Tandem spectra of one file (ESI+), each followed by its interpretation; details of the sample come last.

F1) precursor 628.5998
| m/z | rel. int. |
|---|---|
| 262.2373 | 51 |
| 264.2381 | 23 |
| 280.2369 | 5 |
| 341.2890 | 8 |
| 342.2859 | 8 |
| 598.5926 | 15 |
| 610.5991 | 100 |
The ion is C42H78NO2+. A better scan would help confirm this. Some main peaks are unassigned, so the spectrum may be mixed. Elutes at 23.5 min.

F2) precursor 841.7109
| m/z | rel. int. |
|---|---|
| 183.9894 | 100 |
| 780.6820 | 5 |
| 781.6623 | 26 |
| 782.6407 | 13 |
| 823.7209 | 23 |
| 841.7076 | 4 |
Best ion formula, uncertain: C49H98N2O6P+. A better scan would help confirm this. Elutes at 24.2 min.

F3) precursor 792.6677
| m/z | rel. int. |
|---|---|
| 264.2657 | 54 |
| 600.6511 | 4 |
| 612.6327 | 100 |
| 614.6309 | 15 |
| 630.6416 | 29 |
The ion is C48H90NO7+. A better scan would help confirm this. Elutes at 23.3 min.

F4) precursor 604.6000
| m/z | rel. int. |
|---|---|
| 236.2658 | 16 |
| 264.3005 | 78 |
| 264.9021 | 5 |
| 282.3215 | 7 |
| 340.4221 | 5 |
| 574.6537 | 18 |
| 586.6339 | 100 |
Best ion formula, uncertain: C40H78NO2+. A better scan would help confirm this. Some main peaks are unassigned, so the spectrum may be mixed. Elutes at 24.3 min.

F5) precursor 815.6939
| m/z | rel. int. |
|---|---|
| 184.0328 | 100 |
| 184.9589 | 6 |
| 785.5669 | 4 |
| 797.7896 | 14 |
Best ion formula, uncertain: C47H96N2O6P+. A better scan would help confirm this. Elutes at 23.6 min.

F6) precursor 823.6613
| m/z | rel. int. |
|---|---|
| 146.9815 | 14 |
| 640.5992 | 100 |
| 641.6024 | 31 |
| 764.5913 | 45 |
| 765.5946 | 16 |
Likely formula C46H93N2O6P ([M+Na]+, ion C46H93N2NaO6P+). Class: Sphingolipids. Elutes at 23.5 min.
Peak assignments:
  146.9815: C2H5NaO4P+
  764.5913: C43H84NNaO6P+ (loss of C3H9N)

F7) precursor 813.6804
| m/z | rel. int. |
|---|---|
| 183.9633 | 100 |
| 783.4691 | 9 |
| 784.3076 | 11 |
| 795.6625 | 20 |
Best ion formula, uncertain: C47H94N2O6P+. A better scan would help confirm this. Some main peaks are unassigned, so the spectrum may be mixed. Elutes at 23.6 min.

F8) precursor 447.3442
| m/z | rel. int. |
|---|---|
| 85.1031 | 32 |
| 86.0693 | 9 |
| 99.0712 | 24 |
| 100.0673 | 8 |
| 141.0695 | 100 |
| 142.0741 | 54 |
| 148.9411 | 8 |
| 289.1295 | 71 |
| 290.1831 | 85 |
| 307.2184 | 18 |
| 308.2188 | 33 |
Best ion formula, uncertain: C28H47O4+. Some main peaks are unassigned, so the spectrum may be mixed. Elutes at 23.5 min.

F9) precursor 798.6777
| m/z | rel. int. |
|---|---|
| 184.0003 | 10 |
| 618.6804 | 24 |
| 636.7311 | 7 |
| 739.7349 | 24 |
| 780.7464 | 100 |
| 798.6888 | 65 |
The ion is C47H92NO8+. A better scan would help confirm this. Some main peaks are unassigned, so the spectrum may be mixed. Elutes at 23.8 min.

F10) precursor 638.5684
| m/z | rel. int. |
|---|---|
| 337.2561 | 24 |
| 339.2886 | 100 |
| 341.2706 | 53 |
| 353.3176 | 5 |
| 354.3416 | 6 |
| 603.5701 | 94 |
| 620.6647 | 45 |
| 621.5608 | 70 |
The ion is C39H76NO5+. Some main peaks are unassigned, so the spectrum may be mixed. Elutes at 23.3 min.

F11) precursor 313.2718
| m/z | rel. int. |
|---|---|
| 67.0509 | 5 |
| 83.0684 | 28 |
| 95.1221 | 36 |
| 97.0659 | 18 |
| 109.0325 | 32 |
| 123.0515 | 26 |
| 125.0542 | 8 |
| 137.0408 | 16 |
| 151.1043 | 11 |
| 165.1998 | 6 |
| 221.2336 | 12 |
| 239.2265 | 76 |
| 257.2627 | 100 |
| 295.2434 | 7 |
Best ion formula, uncertain: C19H37O3+. A better scan would help confirm this. Some main peaks are unassigned, so the spectrum may be mixed. Elutes at 23.1 min.

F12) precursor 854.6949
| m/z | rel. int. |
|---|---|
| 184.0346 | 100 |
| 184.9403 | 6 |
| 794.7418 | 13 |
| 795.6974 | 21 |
Best ion formula, uncertain: C50H97NO7P+. A better scan would help confirm this. Some main peaks are unassigned, so the spectrum may be mixed. Elutes at 23.9 min.

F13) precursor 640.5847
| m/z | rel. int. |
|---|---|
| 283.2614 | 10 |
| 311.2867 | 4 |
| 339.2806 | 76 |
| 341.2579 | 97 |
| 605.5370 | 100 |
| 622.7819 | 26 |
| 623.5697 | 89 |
Best ion formula, uncertain: C39H78NO5+. Elutes at 24.1 min.

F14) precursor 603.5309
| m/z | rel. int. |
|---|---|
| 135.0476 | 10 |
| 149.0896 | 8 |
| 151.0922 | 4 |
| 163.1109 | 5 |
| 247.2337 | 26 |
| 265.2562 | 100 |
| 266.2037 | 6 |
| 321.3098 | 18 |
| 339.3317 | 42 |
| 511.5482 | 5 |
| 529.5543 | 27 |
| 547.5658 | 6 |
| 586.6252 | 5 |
Best ion formula, uncertain: C39H71O4+. Some main peaks are unassigned, so the spectrum may be mixed. Elutes at 23.1 min.

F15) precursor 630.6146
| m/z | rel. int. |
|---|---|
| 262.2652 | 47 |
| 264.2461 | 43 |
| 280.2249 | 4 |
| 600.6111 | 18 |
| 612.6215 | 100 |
The ion is C42H80NO2+. A better scan would help confirm this. Elutes at 24.4 min.

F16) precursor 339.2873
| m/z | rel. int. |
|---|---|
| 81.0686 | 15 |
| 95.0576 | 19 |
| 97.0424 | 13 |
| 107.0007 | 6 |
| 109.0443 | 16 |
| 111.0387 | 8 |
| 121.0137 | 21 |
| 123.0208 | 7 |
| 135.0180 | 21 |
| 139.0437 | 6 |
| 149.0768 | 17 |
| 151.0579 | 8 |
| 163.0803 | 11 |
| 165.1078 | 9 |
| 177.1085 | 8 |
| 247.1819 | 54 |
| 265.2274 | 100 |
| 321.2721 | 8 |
The ion is C21H39O3+. A better scan would help confirm this. Some main peaks are unassigned, so the spectrum may be mixed. Elutes at 23.1 min.

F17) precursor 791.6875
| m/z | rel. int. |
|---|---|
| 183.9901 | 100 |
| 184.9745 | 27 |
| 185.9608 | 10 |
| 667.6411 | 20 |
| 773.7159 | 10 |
Best ion formula, uncertain: C45H94N2O6P+. The selected precursor is its M+2 isotope peak. Elutes at 23.5 min.

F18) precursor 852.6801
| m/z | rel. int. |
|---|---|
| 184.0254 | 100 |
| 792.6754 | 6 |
Best ion formula, uncertain: C50H95NO7P+. A better scan would help confirm this. Elutes at 23.8 min.

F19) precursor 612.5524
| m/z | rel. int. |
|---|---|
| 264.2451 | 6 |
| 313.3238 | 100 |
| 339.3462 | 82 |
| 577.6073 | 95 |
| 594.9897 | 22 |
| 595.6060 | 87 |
The ion is C37H74NO5+. A better scan would help confirm this. Some main peaks are unassigned, so the spectrum may be mixed. Elutes at 23.1 min.

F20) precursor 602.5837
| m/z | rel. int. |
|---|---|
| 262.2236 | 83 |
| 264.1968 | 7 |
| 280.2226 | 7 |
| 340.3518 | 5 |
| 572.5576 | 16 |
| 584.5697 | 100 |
The ion is C40H76NO2+. A better scan would help confirm this. Elutes at 23.5 min.

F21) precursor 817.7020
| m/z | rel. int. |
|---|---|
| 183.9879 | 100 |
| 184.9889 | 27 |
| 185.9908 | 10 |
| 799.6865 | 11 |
Best ion formula, uncertain: C47H96N2O6P+. The selected precursor is its M+2 isotope peak. Elutes at 23.4 min.

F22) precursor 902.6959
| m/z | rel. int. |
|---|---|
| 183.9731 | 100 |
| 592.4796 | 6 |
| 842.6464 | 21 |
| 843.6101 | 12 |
Best ion formula, uncertain: C54H97NO7P+. A better scan would help confirm this. Some main peaks are unassigned, so the spectrum may be mixed. Elutes at 23.4 min.

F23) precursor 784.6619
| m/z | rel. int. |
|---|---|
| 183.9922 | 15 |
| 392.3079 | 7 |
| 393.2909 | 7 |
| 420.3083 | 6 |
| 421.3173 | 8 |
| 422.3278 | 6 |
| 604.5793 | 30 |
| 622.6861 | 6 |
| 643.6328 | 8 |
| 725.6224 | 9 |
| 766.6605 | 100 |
Best ion formula, uncertain: C46H90NO8+. Elutes at 23.4 min.

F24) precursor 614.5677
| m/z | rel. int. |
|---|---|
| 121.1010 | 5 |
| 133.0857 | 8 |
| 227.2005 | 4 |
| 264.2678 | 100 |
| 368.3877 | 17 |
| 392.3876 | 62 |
Best ion formula, uncertain: C37H76NO5+. Elutes at 24.0 min.
Peak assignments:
  121.1010: C9H13+
  227.2005: C14H27O2+
  264.2678: C18H34N+
  368.3877: C24H50NO+

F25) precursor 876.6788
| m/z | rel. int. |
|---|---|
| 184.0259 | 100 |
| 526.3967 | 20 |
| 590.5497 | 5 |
Best ion formula, uncertain: C52H95NO7P+. A better scan would help confirm this. Elutes at 23.6 min.

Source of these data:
Organism or sample type: Homo sapiens
MS platform: LTQ Velos ETD
Material: blood plasma
Clinical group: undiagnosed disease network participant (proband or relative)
Method: LC-MS/MS lipidomics positive mode
Project: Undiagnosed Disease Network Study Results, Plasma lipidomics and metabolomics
